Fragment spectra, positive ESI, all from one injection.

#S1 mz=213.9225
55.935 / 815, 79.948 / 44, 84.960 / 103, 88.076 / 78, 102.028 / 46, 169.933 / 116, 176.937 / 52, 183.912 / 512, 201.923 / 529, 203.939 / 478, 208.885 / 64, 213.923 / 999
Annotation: Reads as inorganic or metal-containing ion. RT = 0.2 min

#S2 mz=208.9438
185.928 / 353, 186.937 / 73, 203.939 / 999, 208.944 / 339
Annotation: Reads as inorganic or metal-containing ion. RT = 0.3 min

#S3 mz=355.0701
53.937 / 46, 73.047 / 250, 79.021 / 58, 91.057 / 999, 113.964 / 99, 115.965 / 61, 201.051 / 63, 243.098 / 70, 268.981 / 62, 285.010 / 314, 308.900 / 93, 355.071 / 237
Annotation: Reads as siloxane background ion. RT = 6.8 min

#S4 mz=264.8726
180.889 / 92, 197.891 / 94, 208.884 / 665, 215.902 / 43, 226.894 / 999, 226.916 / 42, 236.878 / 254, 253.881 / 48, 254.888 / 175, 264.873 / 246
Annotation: Reads as inorganic or metal-containing ion. RT = 0.0 min

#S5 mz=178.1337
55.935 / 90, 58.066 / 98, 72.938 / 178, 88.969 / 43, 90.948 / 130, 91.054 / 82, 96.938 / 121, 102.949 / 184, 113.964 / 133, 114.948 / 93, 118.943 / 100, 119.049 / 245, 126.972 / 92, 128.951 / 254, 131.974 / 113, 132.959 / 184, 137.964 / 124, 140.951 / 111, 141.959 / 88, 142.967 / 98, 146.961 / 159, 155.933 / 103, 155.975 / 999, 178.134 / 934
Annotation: Reads as inorganic or metal-containing ion. RT = 9.0 min

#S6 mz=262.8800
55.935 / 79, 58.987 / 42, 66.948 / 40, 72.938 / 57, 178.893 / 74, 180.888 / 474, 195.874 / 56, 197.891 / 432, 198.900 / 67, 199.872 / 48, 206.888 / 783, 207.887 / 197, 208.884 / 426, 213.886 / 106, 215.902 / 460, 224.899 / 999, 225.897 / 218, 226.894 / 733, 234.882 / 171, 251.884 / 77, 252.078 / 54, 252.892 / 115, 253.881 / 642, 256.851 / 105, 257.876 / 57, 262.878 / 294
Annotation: Reads as inorganic or metal-containing ion. RT = 12.4 min

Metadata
Mass spectrometer: Q Exactive
This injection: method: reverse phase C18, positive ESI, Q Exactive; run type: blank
Data set: ABX 3D Mouse Plates 1-16
Keywords: 3DMouse
MassIVE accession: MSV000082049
